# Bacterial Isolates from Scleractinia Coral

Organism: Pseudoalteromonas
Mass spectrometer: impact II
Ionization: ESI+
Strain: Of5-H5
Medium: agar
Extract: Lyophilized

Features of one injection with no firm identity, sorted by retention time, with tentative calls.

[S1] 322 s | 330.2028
70.0650:0.13 "C4H8N+"
72.0807:0.14 "C4H10N+"
84.0812:0.09 "C5H10N+"
86.0969:0.58 "C5H12N+"
100.1123:0.14 "C6H14N+"
128.1072:1.00 "C7H14NO+"
171.1127:0.05 "C8H15N2O2+"
217.1174:0.05 "C9H17N2O4+"
330.2047:0.05 "C15H28N3O5+ (precursor)"
Call: Likely formula C15H27N3O5 ([M+H]+, ion C15H28N3O5+). Estimated probability 0.86.

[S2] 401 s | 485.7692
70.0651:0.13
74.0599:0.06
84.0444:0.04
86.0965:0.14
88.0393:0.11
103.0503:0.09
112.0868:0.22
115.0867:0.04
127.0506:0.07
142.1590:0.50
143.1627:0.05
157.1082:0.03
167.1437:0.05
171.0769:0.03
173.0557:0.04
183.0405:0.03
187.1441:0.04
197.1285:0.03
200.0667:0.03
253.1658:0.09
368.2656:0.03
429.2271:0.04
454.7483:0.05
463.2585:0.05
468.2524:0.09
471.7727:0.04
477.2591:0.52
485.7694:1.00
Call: Low-mass fragments fit 167.1437 C11H19O+, 142.1590 C9H20N+, 115.0867 C5H11N2O+, 88.0393 C3H6NO2+, 86.0965 C5H12N+, 84.0444 C4H6NO+, 74.0599 C3H8NO+, 70.0651 C4H8N+.

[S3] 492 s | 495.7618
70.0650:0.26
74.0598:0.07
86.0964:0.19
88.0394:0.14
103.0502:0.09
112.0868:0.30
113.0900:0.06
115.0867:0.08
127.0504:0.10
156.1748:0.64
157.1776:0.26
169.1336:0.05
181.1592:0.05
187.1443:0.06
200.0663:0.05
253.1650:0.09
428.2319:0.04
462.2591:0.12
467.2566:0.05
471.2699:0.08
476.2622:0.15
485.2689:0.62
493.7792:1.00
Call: Low-mass fragments fit 156.1748 C10H22N+, 115.0867 C5H11N2O+, 103.0502 C3H7N2O2+, 88.0394 C3H6NO2+, 86.0964 C5H12N+, 74.0598 C3H8NO+, 70.0650 C4H8N+.

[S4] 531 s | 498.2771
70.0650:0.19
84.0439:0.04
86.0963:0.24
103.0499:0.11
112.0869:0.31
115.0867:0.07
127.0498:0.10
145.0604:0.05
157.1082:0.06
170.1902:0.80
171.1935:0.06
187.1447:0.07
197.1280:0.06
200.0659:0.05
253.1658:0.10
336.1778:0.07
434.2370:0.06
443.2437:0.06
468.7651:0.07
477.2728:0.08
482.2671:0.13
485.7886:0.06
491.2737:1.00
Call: Low-mass fragments fit 170.1902 C11H24N+, 145.0604 C5H9N2O3+, 127.0498 C5H7N2O2+, 115.0867 C5H11N2O+, 103.0499 C3H7N2O2+, 86.0963 C5H12N+, 70.0650 C4H8N+.

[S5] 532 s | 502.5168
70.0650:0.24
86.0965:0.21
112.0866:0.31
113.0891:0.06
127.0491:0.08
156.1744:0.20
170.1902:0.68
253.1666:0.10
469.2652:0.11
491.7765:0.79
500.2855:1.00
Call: Low-mass fragments fit 170.1902 C11H24N+, 156.1744 C10H22N+, 112.0866 C5H10N3+, 86.0965 C5H12N+, 70.0650 C4H8N+.

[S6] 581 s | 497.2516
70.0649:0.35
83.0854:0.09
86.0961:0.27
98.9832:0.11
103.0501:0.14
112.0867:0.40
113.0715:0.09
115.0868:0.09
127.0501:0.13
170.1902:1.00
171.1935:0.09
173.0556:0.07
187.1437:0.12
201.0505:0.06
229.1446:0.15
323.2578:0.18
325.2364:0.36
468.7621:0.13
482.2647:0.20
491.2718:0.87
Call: Low-mass fragments fit 173.0556 C6H9N2O4+, 170.1902 C11H24N+, 127.0501 C5H7N2O2+, 115.0868 C5H11N2O+, 113.0715 C5H9N2O+, 112.0867 C5H10N3+, 103.0501 C3H7N2O2+, 86.0961 C5H12N+, 83.0854 C6H11+, 70.0649 C4H8N+.

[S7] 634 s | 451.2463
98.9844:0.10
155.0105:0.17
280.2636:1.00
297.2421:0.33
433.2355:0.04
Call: Best ion formula, uncertain: C21H40O8P+.

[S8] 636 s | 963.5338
183.0761:0.04 "C8H11N2O3+"
297.2422:0.50 "C18H33O3+"
451.2455:0.09
459.2645:0.04
469.2554:0.09
477.2749:0.17
495.2847:1.00
963.5322:0.08 "C44H76N8NaO14+ (precursor)"
Call: Best ion formula, uncertain: C44H76N8NaO14+. This ion alone may not settle the call. Estimated probability 0.66.

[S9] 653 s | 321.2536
82.0650:0.17 "C5H8N+"
84.0808:0.05 "C5H10N+"
94.0649:0.31 "C6H8N+"
220.1696:0.23 "C14H22NO+"
238.1807:0.19 "C14H24NO2+"
321.2532:1.00 "C19H33N2O2+ (precursor)"
Call: Best ion formula, uncertain: C19H33N2O2+. Estimated probability 0.82.

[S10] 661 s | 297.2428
83.0859:0.10 "C6H11+"
95.0850:0.11 "C7H11+"
97.1018:0.05 "C7H13+"
121.1006:0.06 "C9H13+"
135.1169:0.06 "C10H15+"
297.2425:1.00 "C18H33O3+ (precursor)"
Call: Composition C18H33O3+; not identified further. Estimated probability 0.99.

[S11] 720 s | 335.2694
82.0649:0.11 "C5H8N+"
84.0809:0.02 "C5H10N+"
94.0650:0.27 "C6H8N+"
96.0809:0.01 "C6H10N+"
108.0805:0.01 "C7H10N+"
135.0912:0.03 "C8H11N2+"
178.1461:0.04 "C11H18N2+•"
192.1737:0.01 "C13H22N+"
220.1692:0.26 "C14H22NO+"
252.1962:0.11 "C15H26NO2+"
303.2414:0.02 "C19H31N2O+"
335.2687:1.00 "C20H35N2O2+ (precursor)"
Call: Best ion formula, uncertain: C20H35N2O2+. Estimated probability 0.79.

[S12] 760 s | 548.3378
74.0060:0.13 "C2H4NS+"
87.0556:0.16 "C3H7N2O+"
95.0859:0.04 "C7H11+"
107.0160:0.11 "C3H7O2S+"
133.0609:1.00 "C4H9N2O3+"
179.0372:0.28 "C6H11O4S+"
218.0666:0.07 "C8H12NO6+"
256.2634:0.60 "C16H34NO+"
388.2865:0.18
416.2828:0.76 "C22H42NO4S+"
Call: Best ion formula, uncertain: C26H50N3O7S+. Estimated probability 0.77.

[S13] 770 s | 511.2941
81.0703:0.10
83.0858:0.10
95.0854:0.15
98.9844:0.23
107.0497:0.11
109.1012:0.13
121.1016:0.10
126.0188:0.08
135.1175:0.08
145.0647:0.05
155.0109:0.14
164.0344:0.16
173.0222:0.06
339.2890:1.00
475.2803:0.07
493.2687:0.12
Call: Low-mass fragments fit 135.1175 C10H15+, 126.0188 C5H4NO3+, 121.1016 C9H13+, 109.1012 C8H13+, 107.0497 C7H7O+, 95.0854 C7H11+, 83.0858 C6H11+, 81.0703 C6H9+.

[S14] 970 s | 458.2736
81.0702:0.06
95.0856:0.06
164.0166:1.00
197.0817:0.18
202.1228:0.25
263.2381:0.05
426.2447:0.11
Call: Low-mass fragments fit 95.0856 C7H11+, 81.0702 C6H9+.

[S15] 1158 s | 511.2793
83.0493:0.06 "C5H7O+"
107.0490:0.10 "C7H7O+"
126.0183:0.22 "C5H4NO3+"
145.0651:0.07 "C10H9O+"
147.1170:0.07 "C11H15+"
164.0345:0.25 "C8H6NO3+"
246.0762:0.09 "C13H12NO4+"
438.2267:0.09 "C26H32NO5+"
511.2798:1.00 "C29H39N2O6+ (precursor)"
Call: Best ion formula, uncertain: C29H39N2O6+. Estimated probability 0.66.

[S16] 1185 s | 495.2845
93.0696:0.05 "C7H9+"
107.0487:0.22 "C7H7O+"
109.1016:0.08 "C8H13+"
121.1012:0.07 "C9H13+"
123.1166:0.07 "C9H15+"
133.1019:0.05 "C10H13+"
140.0708:0.09 "C7H10NO2+"
145.0641:0.11 "C10H9O+"
159.0805:0.07 "C11H11O+"
165.0665:0.17 "C8H9N2O2+"
183.0769:0.17 "C8H11N2O3+"
229.1583:0.09 "C16H21O+"
279.1732:0.06 "C20H23O+"
477.2735:0.46 "C29H37N2O4+"
495.2849:1.00 "C29H39N2O5+ (precursor)"
Call: Likely formula C29H38N2O5 ([M+H]+, ion C29H39N2O5+). Estimated probability 0.84.
Candidates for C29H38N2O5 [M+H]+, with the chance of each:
  Ikarugamycin epoxide, CCC1C(C)CC2C3CC4C=CC(O)=C5C(=O)NC(CCCNC(=O)C=CCC4C3C3OC3C12)C5=O (0.10)
  Xanthobaccin C, CCC1CC2CC3C4CC=CC(=O)NCCCC5NC(=O)C(=C5O)C(=O)C=CC4CC(=O)C3C2C1C (0.10)
  other (0.80)

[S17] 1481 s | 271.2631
69.0700:0.05 "C5H9+"
83.0855:0.11 "C6H11+"
95.0854:0.08 "C7H11+"
103.0751:0.11 "C5H11O2+"
117.0916:0.06 "C6H13O2+"
135.1177:0.06 "C10H15+"
219.2115:0.09 "C16H27+"
271.2632:1.00 "C17H35O2+ (precursor)"
Call: Tentatively Methyl hexadecanoate, CCCCCCCCCCCCCCCC(=O)OC or a related isomer (C17H34O2, [M+H]+). Estimated probability 0.53.
Candidates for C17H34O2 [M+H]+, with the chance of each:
  Methyl hexadecanoate, CCCCCCCCCCCCCCCC(=O)OC (0.47)
  other (0.53)

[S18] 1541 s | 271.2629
69.0700:0.04 "C5H9+"
83.0850:0.10 "C6H11+"
95.0852:0.08 "C7H11+"
103.0752:0.11 "C5H11O2+"
121.1015:0.06 "C9H13+"
135.1167:0.06 "C10H15+"
219.2108:0.11 "C16H27+"
271.2632:1.00 "C17H35O2+ (precursor)"
Call: Tentatively Methyl hexadecanoate, CCCCCCCCCCCCCCCC(=O)OC or a related isomer (C17H34O2, [M+H]+). Estimated probability 0.56.
Candidates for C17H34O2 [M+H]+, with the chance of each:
  Methyl hexadecanoate, CCCCCCCCCCCCCCCC(=O)OC (0.56)
  other (0.44)
